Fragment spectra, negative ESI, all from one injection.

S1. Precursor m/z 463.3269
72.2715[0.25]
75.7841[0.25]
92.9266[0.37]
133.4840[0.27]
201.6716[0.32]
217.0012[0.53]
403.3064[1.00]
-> Best ion formula, uncertain: C24H47O8-. A better scan would help confirm this. Some main peaks are unassigned, so the spectrum may be mixed. RT 745 s. CE 30.

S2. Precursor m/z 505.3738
75.8783[0.09]
84.3947[0.08]
95.8042[0.08]
200.0316[0.20]
445.3528[1.00] (C25H49O6- loss of C2H4O2)
-> Best ion formula, uncertain: C27H53O8-. RT 753 s. CE 30.

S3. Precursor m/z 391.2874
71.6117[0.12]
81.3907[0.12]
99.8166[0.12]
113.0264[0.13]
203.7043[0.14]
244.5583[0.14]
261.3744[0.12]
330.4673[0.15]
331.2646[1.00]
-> Best ion formula, uncertain: C21H43O4S-. A better scan would help confirm this. RT 754 s. CE 30.

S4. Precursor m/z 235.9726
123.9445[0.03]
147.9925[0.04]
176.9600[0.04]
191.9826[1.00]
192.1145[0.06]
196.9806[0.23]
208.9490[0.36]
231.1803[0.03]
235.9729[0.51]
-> Likely inorganic or metal-containing ion. RT 760 s. CE 30.

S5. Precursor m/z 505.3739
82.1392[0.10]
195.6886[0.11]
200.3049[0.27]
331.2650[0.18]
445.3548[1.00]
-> Best ion formula, uncertain: C27H53O8-. A better scan would help confirm this. RT 760 s. CE 30.

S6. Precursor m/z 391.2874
82.4810[0.12]
177.1163[0.13]
189.1716[0.12]
331.2653[1.00] (C19H39O2S- loss of C2H4O2)
-> Best ion formula, uncertain: C21H43O4S-. A better scan would help confirm this. RT 757 s. CE 30.

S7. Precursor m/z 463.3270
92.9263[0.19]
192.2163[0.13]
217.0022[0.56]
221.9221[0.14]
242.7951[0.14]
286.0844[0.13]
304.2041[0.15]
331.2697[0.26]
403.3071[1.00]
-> Best ion formula, uncertain: C24H47O8-. A better scan would help confirm this. Some main peaks are unassigned, so the spectrum may be mixed. RT 747 s. CE 30.

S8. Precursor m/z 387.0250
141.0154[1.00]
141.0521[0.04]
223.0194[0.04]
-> Probably not a sample metabolite as such: salt cluster ion, C10H15O10Na4-. RT 763 s. CE 30.

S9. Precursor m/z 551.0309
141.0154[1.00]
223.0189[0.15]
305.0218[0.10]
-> Probably not a sample metabolite as such: salt cluster ion, C14H21O14Na6-. RT 762 s. CE 30.

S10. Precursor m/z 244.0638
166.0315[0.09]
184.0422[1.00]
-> Ranked ion formulas (unconfirmed): C10H14NO4S- (score 0.22, explains 58%). Precursor loses C2H4O2 to 184.0422. RT 763 s. CE 30.

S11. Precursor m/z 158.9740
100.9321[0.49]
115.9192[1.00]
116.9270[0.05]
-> Likely inorganic or metal-containing ion. RT 762 s. CE 30.

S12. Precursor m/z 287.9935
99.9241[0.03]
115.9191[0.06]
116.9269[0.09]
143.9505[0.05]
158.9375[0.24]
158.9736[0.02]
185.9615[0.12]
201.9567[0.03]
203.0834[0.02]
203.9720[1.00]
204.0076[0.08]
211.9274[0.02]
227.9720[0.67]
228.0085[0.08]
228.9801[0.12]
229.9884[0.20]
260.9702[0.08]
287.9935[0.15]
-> Likely inorganic or metal-containing ion. RT 762 s. CE 30.

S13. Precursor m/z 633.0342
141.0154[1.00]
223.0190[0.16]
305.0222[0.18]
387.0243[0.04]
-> Probably not a sample metabolite as such: salt cluster ion, C16H24O16Na7-. RT 763 s. CE 30.

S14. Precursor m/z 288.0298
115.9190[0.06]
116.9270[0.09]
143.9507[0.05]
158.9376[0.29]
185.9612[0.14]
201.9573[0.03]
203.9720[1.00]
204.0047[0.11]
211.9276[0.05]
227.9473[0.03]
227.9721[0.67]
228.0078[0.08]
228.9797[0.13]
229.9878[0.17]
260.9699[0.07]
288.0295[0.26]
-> Likely inorganic or metal-containing ion. The spectrum may be mixed. RT 761 s. CE 30.

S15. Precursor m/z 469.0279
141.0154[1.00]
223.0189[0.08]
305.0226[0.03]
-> Probably not a sample metabolite as such: salt cluster ion, C12H18O12Na5-. RT 762 s. CE 30.

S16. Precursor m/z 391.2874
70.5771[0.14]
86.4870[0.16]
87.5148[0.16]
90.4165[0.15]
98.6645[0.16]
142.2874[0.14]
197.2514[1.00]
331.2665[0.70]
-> Best ion formula, uncertain: C21H43O4S-. A better scan would help confirm this. Some main peaks are unassigned, so the spectrum may be mixed. RT 747 s. CE 30.

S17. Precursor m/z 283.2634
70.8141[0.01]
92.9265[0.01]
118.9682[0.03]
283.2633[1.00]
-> The ion is C18H35O2-. RT 756 s. CE 30.

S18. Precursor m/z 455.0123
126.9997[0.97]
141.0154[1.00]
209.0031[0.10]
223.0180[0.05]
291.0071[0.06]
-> Probably not a sample metabolite as such: magnesium adduct ion, MgC16H15O12S-. RT 762 s. CE 30.

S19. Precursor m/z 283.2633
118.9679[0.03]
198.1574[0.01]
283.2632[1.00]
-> The ion is C18H35O2-. A better scan would help confirm this. RT 746 s. CE 30.

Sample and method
Organism or sample type: Homo sapiens
Acquired on: Thermo Q Exactive Plus Orbitrap
Preparation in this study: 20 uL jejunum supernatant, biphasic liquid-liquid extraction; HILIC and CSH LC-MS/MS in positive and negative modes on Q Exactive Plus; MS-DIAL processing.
Time: time point 10
Material: jejunum lumen supernatant
Method: CSH, negative mode
Sample metadata: factor: Time point 10
Study: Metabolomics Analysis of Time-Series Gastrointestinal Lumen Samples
